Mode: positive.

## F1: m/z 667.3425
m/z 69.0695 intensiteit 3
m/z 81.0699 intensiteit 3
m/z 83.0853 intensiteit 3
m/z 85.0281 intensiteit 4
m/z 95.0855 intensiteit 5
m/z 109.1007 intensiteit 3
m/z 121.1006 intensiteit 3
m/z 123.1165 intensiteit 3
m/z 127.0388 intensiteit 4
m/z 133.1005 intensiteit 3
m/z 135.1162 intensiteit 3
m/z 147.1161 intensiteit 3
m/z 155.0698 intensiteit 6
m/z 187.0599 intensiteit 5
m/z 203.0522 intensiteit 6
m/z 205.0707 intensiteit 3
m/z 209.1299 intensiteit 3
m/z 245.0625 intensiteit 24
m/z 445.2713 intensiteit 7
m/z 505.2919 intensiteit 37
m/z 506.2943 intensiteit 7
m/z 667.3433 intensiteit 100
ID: Tentative composition C36H52NaO10+. This scan alone may not settle the call. tR 5.4 min.
Assigned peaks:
667.3433 = C36H52NaO10+ (precursor)
505.2919 = C30H42NaO5+
245.0625 = C8H14NaO7+
205.0707 = C8H13O6+
203.0522 = C6H12NaO6+
187.0599 = C8H11O5+
155.0698 = C8H11O3+
147.1161 = C11H15+
135.1162 = C10H15+
133.1005 = C10H13+
127.0388 = C6H7O3+
123.1165 = C9H15+
109.1007 = C8H13+
95.0855 = C7H11+
85.0281 = C4H5O2+
83.0853 = C6H11+
81.0699 = C6H9+
69.0695 = C5H9+

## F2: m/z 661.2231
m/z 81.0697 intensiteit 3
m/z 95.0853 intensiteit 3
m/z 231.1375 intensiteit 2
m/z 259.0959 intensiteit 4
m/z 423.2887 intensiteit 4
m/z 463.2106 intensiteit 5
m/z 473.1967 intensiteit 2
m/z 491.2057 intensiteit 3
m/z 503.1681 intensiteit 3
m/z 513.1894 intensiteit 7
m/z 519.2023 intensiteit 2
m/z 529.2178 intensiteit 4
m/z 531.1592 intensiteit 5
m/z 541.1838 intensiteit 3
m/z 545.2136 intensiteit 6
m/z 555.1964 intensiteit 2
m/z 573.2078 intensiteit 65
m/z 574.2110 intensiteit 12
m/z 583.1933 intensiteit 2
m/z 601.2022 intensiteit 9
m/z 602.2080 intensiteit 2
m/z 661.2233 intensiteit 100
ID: Likely CC(=O)OC1(C)C(=O)C2=COC3(C=C2C(=C2C(=O)C(C)(OC(C)=O)C(=O)C4=COC5(CCCC(C)O5)CC42)C1=O)CCCC(C)O3 (C34H38O12, [M+Na]+). tR 5.4 min.
Assigned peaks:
661.2233 = C34H38NaO12+ (precursor)
601.2022 = C32H34NaO10+
573.2078 = C31H34NaO9+
545.2136 = C30H34NaO8+
529.2178 = C30H34NaO7+
513.1894 = C31H29O7+
491.2057 = C29H31O7+
463.2106 = C28H31O6+
259.0959 = C15H15O4+
95.0853 = C7H11+
81.0697 = C6H9+
Ranked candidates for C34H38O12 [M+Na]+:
0.75 CC(=O)OC1(C)C(=O)C2=COC3(C=C2C(=C2C(=O)C(C)(OC(C)=O)C(=O)C4=COC5(CCCC(C)O5)CC42)C1=O)CCCC(C)O3
0.25 something else

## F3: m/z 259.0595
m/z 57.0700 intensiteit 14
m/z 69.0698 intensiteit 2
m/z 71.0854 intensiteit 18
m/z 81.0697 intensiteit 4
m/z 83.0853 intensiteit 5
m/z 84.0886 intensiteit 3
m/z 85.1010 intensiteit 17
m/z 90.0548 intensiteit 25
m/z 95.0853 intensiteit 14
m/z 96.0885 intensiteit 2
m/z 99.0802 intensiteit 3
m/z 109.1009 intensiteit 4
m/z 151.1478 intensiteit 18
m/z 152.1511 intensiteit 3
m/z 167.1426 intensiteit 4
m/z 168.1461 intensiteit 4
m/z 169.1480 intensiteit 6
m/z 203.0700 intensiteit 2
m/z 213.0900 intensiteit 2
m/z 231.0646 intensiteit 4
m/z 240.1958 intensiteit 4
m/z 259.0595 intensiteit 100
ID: Tentative composition C14H11O5+. This scan alone may not settle the call. tR 5.4 min.

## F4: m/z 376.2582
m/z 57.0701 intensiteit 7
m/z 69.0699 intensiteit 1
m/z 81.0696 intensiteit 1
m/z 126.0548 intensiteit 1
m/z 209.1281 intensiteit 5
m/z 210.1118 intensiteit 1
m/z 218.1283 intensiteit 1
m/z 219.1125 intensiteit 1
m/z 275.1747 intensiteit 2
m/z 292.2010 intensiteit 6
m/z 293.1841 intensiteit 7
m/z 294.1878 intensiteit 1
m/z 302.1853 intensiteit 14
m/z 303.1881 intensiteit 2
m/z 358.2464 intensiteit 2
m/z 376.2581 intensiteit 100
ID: Likely CC(C)(C)C(=O)Nc1cc(NC(=O)C(C)(C)C)cc(NC(=O)C(C)(C)C)c1 (C21H33N3O3, [M+H]+). Likely class: Benzene and substituted derivatives. tR 5.5 min.
Assigned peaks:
376.2581 = C21H34N3O3+ (precursor)
302.1853 = C17H24N3O2+
292.2010 = C16H26N3O2+
275.1747 = C16H23N2O2+
219.1125 = C12H15N2O2+
218.1283 = C12H16N3O+
210.1118 = C11H16NO3+
209.1281 = C11H17N2O2+
126.0548 = C6H8NO2+
81.0696 = C6H9+
57.0701 = C4H9+
Ranked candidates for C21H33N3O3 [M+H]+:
0.76 CC(C)(C)C(=O)Nc1cc(NC(=O)C(C)(C)C)cc(NC(=O)C(C)(C)C)c1
0.24 something else

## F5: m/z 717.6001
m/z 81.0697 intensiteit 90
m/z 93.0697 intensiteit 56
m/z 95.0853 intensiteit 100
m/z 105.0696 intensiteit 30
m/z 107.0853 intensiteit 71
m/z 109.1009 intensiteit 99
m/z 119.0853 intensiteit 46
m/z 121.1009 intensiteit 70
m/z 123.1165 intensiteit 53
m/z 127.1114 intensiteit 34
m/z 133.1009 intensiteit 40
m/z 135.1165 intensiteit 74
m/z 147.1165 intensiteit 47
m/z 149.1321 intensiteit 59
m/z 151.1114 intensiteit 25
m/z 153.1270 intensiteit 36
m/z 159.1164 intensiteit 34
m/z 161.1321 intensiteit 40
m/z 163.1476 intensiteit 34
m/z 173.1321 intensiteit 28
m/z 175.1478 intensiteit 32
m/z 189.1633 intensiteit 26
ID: Tentative formulas, best first: C45H81O6+ (score 0.82, explains 100%). Top candidate: [M+H]+ of C45H80O6. If C45H81O6+: main product ions: 189.1633 C14H21+, 175.1478 C13H19+, 173.1321 C13H17+, 163.1476 C12H19+, 161.1321 C12H17+, 159.1164 C12H15+, 153.1270 C10H17O+, 151.1114 C10H15O+, 149.1321 C11H17+, 147.1165 C11H15+, 135.1165 C10H15+, 133.1009 C10H13+, 127.1114 C8H15O+, 123.1165 C9H15+, 119.0853 C9H11+, 109.1009 C8H13+, 107.0853 C8H11+, 105.0696 C8H9+, 95.0853 C7H11+, 93.0697 C7H9+, 81.0697 C6H9+. tR 5.5 min.

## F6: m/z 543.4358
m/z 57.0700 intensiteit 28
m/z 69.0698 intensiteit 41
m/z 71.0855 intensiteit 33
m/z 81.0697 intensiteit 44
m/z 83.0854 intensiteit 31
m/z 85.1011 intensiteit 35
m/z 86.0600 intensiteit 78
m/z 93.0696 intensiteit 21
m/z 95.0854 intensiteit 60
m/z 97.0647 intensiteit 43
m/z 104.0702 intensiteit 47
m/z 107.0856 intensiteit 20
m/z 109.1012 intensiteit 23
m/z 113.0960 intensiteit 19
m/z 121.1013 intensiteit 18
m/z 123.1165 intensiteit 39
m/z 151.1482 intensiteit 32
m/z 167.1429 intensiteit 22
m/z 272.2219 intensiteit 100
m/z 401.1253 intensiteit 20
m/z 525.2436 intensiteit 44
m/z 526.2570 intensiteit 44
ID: Tentative composition C30H59N2O6+. This scan alone may not settle the call. tR 5.3 min.
Assigned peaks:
272.2219 = C15H30NO3+
167.1429 = C11H19O+
151.1482 = C11H19+
123.1165 = C9H15+
113.0960 = C7H13O+
109.1012 = C8H13+
107.0856 = C8H11+
104.0702 = C4H10NO2+
97.0647 = C6H9O+
95.0854 = C7H11+
93.0696 = C7H9+
86.0600 = C4H8NO+
85.1011 = C6H13+
83.0854 = C6H11+
81.0697 = C6H9+
71.0855 = C5H11+
69.0698 = C5H9+
57.0700 = C4H9+

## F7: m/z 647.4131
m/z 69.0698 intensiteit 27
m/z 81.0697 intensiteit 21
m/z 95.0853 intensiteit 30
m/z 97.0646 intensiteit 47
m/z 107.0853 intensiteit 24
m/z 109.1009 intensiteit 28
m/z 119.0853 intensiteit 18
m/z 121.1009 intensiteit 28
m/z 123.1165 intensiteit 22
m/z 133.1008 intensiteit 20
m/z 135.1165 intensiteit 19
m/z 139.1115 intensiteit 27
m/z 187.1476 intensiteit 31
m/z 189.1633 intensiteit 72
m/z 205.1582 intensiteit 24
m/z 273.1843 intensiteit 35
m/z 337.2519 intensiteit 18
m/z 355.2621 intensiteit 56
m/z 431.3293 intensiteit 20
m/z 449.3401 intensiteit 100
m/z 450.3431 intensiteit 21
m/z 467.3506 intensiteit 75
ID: Ion C37H59O9+, likely [M+H]+ of C37H58O9; structure open. tR 5.5 min.
Assigned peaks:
467.3506 = C31H47O3+
449.3401 = C31H45O2+
355.2621 = C24H35O2+
337.2519 = C24H33O+
273.1843 = C18H25O2+
205.1582 = C14H21O+
189.1633 = C14H21+
187.1476 = C14H19+
139.1115 = C9H15O+
135.1165 = C10H15+
133.1008 = C10H13+
123.1165 = C9H15+
119.0853 = C9H11+
109.1009 = C8H13+
107.0853 = C8H11+
97.0646 = C6H9O+
95.0853 = C7H11+
81.0697 = C6H9+
69.0698 = C5H9+

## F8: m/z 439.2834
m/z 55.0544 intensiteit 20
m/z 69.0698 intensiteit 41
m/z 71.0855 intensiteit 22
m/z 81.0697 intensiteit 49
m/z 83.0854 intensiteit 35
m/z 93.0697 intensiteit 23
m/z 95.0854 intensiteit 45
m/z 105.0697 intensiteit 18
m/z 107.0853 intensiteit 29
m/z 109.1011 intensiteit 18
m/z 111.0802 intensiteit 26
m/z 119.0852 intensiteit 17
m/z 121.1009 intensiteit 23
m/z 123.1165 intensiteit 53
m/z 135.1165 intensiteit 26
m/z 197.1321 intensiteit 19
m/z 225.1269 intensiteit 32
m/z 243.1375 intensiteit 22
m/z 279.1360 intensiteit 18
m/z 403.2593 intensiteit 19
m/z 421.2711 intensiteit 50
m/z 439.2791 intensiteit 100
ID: Fragments with one fitting formula: 135.1165 C10H15+, 123.1165 C9H15+, 119.0852 C9H11+, 111.0802 C7H11O+, 109.1011 C8H13+, 107.0853 C8H11+, 105.0697 C8H9+, 95.0854 C7H11+, 93.0697 C7H9+, 83.0854 C6H11+, 81.0697 C6H9+, 71.0855 C5H11+, 69.0698 C5H9+, 55.0544 C4H7+. tR 5.4 min.

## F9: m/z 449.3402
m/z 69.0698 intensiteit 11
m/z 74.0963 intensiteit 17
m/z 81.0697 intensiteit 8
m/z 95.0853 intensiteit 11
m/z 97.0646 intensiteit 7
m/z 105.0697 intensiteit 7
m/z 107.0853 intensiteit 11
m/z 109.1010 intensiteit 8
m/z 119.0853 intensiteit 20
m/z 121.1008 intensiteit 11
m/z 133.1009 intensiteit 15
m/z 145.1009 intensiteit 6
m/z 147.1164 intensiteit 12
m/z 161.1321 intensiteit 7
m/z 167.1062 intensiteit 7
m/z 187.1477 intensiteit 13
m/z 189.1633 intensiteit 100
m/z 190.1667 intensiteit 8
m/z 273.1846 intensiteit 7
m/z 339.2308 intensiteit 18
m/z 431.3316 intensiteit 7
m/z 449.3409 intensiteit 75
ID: Tentative composition C31H45O2+. tR 5.5 min.
Assigned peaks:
449.3409 = C31H45O2+ (precursor)
339.2308 = C23H31O2+
273.1846 = C18H25O2+
189.1633 = C14H21+
187.1477 = C14H19+
167.1062 = C10H15O2+
161.1321 = C12H17+
147.1164 = C11H15+
145.1009 = C11H13+
133.1009 = C10H13+
119.0853 = C9H11+
109.1010 = C8H13+
107.0853 = C8H11+
105.0697 = C8H9+
97.0646 = C6H9O+
95.0853 = C7H11+
81.0697 = C6H9+
69.0698 = C5H9+

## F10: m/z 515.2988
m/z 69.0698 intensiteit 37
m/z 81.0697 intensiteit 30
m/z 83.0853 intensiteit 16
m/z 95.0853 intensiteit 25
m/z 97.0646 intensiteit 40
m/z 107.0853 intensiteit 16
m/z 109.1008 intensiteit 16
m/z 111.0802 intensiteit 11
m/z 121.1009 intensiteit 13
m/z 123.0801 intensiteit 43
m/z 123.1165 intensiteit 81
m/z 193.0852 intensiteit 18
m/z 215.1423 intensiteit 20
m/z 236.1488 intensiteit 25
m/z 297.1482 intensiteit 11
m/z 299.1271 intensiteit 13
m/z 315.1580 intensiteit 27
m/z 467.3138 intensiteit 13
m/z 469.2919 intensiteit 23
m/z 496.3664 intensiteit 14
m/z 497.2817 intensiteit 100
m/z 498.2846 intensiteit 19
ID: Tentative composition C30H43O7+. tR 5.5 min.
Assigned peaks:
315.1580 = C19H23O4+
299.1271 = C18H19O4+
297.1482 = C19H21O3+
215.1423 = C15H19O+
193.0852 = C11H13O3+
123.1165 = C9H15+
123.0801 = C8H11O+
111.0802 = C7H11O+
109.1008 = C8H13+
107.0853 = C8H11+
97.0646 = C6H9O+
95.0853 = C7H11+
83.0853 = C6H11+
81.0697 = C6H9+
69.0698 = C5H9+

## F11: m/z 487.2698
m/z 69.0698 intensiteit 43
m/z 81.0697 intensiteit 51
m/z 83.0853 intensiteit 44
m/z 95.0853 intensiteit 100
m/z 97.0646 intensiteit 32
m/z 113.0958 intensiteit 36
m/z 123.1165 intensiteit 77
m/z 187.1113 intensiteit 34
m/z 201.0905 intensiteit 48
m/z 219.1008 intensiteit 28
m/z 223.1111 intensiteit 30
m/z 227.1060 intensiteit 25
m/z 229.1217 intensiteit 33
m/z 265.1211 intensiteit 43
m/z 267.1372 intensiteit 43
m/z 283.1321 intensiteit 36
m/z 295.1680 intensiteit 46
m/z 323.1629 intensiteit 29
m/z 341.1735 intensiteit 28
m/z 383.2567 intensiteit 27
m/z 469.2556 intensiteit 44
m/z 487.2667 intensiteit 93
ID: Tentative composition C28H39O7+. This scan alone may not settle the call. tR 5.5 min.
Assigned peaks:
487.2667 = C28H39O7+ (precursor)
383.2567 = C25H35O3+
341.1735 = C21H25O4+
323.1629 = C21H23O3+
295.1680 = C20H23O2+
283.1321 = C18H19O3+
267.1372 = C18H19O2+
265.1211 = C18H17O2+
229.1217 = C15H17O2+
227.1060 = C15H15O2+
223.1111 = C16H15O+
219.1008 = C13H15O3+
201.0905 = C13H13O2+
187.1113 = C13H15O+
123.1165 = C9H15+
113.0958 = C7H13O+
97.0646 = C6H9O+
95.0853 = C7H11+
83.0853 = C6H11+
81.0697 = C6H9+
69.0698 = C5H9+
Ranked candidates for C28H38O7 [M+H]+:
0.17 Bongkrek acid, COC(CC=CC=CCCC=CCC(C)C=CC(=CC(=O)O)CC(=O)O)C(C)=CC=C(C)C(=O)O
0.83 something else

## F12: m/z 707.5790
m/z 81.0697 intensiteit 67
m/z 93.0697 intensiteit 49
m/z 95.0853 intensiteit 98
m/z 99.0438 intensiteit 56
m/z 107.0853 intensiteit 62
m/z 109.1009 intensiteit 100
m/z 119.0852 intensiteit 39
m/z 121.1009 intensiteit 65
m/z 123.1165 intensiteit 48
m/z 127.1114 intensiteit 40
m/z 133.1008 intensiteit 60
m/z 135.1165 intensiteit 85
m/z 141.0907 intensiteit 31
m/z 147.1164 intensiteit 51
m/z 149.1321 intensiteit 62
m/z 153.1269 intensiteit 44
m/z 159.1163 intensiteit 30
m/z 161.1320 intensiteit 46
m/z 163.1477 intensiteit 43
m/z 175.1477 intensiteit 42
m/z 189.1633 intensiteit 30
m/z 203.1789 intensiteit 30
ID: Tentative formulas, best first: C43H79O7+ (score 0.57, explains 100%). Top candidate: [M+H]+ of C43H78O7. If C43H79O7+: assigned ions: 203.1789 C15H23+, 189.1633 C14H21+, 175.1477 C13H19+, 163.1477 C12H19+, 161.1320 C12H17+, 159.1163 C12H15+, 153.1269 C10H17O+, 149.1321 C11H17+, 147.1164 C11H15+, 141.0907 C8H13O2+, 135.1165 C10H15+, 133.1008 C10H13+, 127.1114 C8H15O+, 123.1165 C9H15+, 119.0852 C9H11+, 109.1009 C8H13+, 107.0853 C8H11+, 99.0438 C5H7O2+, 95.0853 C7H11+, 93.0697 C7H9+, 81.0697 C6H9+. tR 5.5 min.

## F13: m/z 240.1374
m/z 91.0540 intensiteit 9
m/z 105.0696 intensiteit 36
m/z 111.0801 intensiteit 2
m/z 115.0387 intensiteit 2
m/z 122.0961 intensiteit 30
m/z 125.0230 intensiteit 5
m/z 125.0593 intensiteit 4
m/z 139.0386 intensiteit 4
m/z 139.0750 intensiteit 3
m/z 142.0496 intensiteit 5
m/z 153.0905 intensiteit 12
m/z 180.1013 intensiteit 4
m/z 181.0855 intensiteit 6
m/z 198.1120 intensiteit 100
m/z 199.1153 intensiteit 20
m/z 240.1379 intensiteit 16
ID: Ion C16H18NO+, likely [M+H]+ of C16H17NO; structure open. Some main peaks are unassigned, so the spectrum may be mixed. tR 5.3 min.

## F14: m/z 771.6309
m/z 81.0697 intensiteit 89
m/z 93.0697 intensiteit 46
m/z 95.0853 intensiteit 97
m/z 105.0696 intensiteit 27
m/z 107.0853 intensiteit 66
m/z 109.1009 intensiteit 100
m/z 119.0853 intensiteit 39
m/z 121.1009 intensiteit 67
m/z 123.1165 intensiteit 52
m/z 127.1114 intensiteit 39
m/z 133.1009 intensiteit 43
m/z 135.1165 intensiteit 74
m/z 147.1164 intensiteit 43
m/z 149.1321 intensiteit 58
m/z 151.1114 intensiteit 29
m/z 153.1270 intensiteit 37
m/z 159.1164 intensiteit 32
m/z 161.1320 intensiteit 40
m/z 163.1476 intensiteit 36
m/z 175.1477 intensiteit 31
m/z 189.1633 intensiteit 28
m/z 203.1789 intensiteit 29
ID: Fragments with one fitting formula: 163.1476 C12H19+, 161.1320 C12H17+, 159.1164 C12H15+, 153.1270 C10H17O+, 151.1114 C10H15O+, 149.1321 C11H17+, 147.1164 C11H15+, 135.1165 C10H15+, 133.1009 C10H13+, 127.1114 C8H15O+, 123.1165 C9H15+, 119.0853 C9H11+, 109.1009 C8H13+, 107.0853 C8H11+, 105.0696 C8H9+, 95.0853 C7H11+, 93.0697 C7H9+, 81.0697 C6H9+. tR 5.4 min.

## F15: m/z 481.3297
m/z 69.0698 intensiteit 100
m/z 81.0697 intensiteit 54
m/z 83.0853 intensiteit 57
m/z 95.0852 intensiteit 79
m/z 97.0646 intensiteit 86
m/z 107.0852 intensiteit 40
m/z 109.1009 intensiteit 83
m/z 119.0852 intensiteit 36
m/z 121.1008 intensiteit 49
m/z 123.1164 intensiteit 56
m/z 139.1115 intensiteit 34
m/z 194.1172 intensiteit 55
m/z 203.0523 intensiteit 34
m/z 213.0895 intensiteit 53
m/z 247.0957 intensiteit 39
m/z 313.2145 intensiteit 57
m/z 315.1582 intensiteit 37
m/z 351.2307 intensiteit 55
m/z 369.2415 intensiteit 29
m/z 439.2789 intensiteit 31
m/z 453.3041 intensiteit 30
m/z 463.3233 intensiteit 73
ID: Tentative composition C31H45O4+. Another ion of the same compound would help confirm this. tR 5.5 min.
Assigned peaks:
369.2415 = C24H33O3+
351.2307 = C24H31O2+
315.1582 = C19H23O4+
313.2145 = C21H29O2+
247.0957 = C14H15O4+
139.1115 = C9H15O+
123.1164 = C9H15+
119.0852 = C9H11+
109.1009 = C8H13+
107.0852 = C8H11+
97.0646 = C6H9O+
95.0852 = C7H11+
83.0853 = C6H11+
81.0697 = C6H9+
69.0698 = C5H9+

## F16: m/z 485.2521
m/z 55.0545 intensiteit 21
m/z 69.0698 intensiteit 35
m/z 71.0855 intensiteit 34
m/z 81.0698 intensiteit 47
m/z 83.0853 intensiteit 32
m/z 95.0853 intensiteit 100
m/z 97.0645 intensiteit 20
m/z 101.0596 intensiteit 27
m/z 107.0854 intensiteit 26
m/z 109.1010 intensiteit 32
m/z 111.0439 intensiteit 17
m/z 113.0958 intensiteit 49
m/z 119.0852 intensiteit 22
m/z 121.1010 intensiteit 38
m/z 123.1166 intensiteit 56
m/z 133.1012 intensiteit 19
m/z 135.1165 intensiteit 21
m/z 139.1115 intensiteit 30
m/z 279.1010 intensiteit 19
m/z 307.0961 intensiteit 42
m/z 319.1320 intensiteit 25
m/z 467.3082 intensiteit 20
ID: Tentative composition C28H37O7+. Another ion of the same compound would help confirm this. tR 5.3 min.
Assigned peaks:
279.1010 = C18H15O3+
139.1115 = C9H15O+
135.1165 = C10H15+
133.1012 = C10H13+
123.1166 = C9H15+
119.0852 = C9H11+
113.0958 = C7H13O+
111.0439 = C6H7O2+
109.1010 = C8H13+
107.0854 = C8H11+
101.0596 = C5H9O2+
97.0645 = C6H9O+
95.0853 = C7H11+
83.0853 = C6H11+
81.0698 = C6H9+
71.0855 = C5H11+
69.0698 = C5H9+
55.0545 = C4H7+

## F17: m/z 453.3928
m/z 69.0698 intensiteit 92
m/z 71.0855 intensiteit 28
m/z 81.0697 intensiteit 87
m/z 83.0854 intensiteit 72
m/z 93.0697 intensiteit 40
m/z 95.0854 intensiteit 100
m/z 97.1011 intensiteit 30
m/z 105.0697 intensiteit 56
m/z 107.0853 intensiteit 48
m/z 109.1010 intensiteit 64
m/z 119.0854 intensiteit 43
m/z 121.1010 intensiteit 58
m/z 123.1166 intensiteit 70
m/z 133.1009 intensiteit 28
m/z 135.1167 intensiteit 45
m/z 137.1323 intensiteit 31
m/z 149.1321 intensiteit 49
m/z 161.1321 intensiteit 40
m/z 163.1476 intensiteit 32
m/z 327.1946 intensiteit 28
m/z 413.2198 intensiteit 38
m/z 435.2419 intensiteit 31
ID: Ion C28H53O4+, likely [M+H]+ of C28H52O4; structure open. Likely class: Prenol lipids. This scan alone may not settle the call. tR 5.4 min.
Assigned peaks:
163.1476 = C12H19+
161.1321 = C12H17+
149.1321 = C11H17+
137.1323 = C10H17+
135.1167 = C10H15+
133.1009 = C10H13+
123.1166 = C9H15+
119.0854 = C9H11+
109.1010 = C8H13+
107.0853 = C8H11+
105.0697 = C8H9+
97.1011 = C7H13+
95.0854 = C7H11+
93.0697 = C7H9+
83.0854 = C6H11+
81.0697 = C6H9+
71.0855 = C5H11+
69.0698 = C5H9+

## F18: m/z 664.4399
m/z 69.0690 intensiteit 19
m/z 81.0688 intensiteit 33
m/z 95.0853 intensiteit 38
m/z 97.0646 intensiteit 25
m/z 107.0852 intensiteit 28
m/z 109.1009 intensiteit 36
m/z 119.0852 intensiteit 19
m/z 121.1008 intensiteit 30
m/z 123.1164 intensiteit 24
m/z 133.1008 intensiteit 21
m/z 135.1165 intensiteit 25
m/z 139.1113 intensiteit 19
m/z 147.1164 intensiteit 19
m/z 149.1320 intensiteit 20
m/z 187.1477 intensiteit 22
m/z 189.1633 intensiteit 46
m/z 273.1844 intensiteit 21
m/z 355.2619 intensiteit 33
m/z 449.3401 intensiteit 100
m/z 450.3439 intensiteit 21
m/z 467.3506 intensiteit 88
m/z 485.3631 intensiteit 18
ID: Ion C37H62NO9+, likely [M+NH4]+ of C37H58O9; structure open. tR 5.5 min.
Assigned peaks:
485.3631 = C31H49O4+
467.3506 = C31H47O3+
355.2619 = C24H35O2+
273.1844 = C18H25O2+
189.1633 = C14H21+
187.1477 = C14H19+
149.1320 = C11H17+
147.1164 = C11H15+
139.1113 = C9H15O+
135.1165 = C10H15+
133.1008 = C10H13+
123.1164 = C9H15+
119.0852 = C9H11+
109.1009 = C8H13+
107.0852 = C8H11+
97.0646 = C6H9O+
95.0853 = C7H11+
81.0688 = C6H9+
69.0690 = C5H9+

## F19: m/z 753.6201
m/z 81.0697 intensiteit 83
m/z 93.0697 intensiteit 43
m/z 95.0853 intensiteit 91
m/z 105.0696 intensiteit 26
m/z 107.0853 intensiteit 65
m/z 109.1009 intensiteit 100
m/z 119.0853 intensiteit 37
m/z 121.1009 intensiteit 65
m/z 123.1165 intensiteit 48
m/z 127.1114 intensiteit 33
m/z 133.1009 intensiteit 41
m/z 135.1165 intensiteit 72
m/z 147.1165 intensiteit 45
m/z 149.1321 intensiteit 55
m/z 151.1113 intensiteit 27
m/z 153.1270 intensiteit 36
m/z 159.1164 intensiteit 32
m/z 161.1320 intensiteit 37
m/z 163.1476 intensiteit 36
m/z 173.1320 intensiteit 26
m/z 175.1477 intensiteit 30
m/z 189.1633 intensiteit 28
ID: Tentative formulas, best first: C45H85O8+ (score 0.39, explains 100%). Fragments with one fitting formula: 173.1320 C13H17+, 163.1476 C12H19+, 161.1320 C12H17+, 159.1164 C12H15+, 153.1270 C10H17O+, 151.1113 C10H15O+, 149.1321 C11H17+, 147.1165 C11H15+, 135.1165 C10H15+, 133.1009 C10H13+, 127.1114 C8H15O+, 123.1165 C9H15+, 119.0853 C9H11+, 109.1009 C8H13+, 107.0853 C8H11+, 105.0696 C8H9+, 95.0853 C7H11+, 93.0697 C7H9+, 81.0697 C6H9+. tR 5.5 min.

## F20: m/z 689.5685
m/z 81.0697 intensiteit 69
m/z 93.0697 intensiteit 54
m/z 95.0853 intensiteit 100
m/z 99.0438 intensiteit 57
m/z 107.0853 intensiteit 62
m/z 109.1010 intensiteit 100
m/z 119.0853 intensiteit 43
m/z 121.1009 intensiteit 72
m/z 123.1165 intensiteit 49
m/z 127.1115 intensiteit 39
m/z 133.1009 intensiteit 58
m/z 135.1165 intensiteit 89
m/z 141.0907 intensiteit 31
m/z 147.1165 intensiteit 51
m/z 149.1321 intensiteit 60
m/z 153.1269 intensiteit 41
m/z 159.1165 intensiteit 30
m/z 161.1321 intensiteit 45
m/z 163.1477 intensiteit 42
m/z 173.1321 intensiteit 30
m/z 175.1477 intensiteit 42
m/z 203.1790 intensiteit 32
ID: Tentative formulas, best first: C43H77O6+ (score 0.59, explains 100%). Top candidate: [M+H]+ of C43H76O6. If C43H77O6+: main product ions: 203.1790 C15H23+, 175.1477 C13H19+, 173.1321 C13H17+, 163.1477 C12H19+, 161.1321 C12H17+, 159.1165 C12H15+, 153.1269 C10H17O+, 149.1321 C11H17+, 147.1165 C11H15+, 141.0907 C8H13O2+, 135.1165 C10H15+, 133.1009 C10H13+, 127.1115 C8H15O+, 123.1165 C9H15+, 119.0853 C9H11+, 109.1010 C8H13+, 107.0853 C8H11+, 99.0438 C5H7O2+, 95.0853 C7H11+, 93.0697 C7H9+, 81.0697 C6H9+. tR 5.5 min.

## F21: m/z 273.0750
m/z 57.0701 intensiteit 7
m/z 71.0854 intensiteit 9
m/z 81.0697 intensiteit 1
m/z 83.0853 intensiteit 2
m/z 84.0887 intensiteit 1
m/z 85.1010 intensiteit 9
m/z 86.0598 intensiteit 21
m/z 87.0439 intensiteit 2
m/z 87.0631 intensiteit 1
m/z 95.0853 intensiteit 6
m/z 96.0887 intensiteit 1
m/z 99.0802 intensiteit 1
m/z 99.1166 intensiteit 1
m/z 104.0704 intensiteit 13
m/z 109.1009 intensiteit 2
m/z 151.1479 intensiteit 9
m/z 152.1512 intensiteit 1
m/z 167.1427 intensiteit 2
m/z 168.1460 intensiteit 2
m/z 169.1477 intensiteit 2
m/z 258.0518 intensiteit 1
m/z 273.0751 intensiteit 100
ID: Ion C15H13O5+, likely [M+H]+ of C15H12O5; structure open. tR 5.4 min.

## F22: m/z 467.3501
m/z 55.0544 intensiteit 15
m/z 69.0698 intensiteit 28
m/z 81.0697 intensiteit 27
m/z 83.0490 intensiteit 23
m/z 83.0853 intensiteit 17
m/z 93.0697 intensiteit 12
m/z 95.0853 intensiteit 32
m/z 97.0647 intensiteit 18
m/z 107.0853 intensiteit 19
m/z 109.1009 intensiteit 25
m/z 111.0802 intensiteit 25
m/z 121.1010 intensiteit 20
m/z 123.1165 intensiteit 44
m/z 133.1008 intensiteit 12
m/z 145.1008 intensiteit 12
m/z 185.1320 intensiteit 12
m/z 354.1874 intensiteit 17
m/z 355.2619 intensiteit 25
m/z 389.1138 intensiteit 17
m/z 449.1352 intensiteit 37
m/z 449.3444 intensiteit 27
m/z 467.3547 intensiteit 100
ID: Fragments with one fitting formula: 145.1008 C11H13+, 133.1008 C10H13+, 123.1165 C9H15+, 111.0802 C7H11O+, 109.1009 C8H13+, 107.0853 C8H11+, 97.0647 C6H9O+, 95.0853 C7H11+, 93.0697 C7H9+, 83.0853 C6H11+, 83.0490 C5H7O+, 81.0697 C6H9+, 69.0698 C5H9+, 55.0544 C4H7+. tR 5.4 min.

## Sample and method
Source: Alternaria
Instrument: Q Exactive
Method: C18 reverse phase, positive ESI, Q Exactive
Material: fungal culture extract
Extract: ethyl acetate
Time: 3 weeks
Dataset: Chemical and Genetic Fungal Diversity
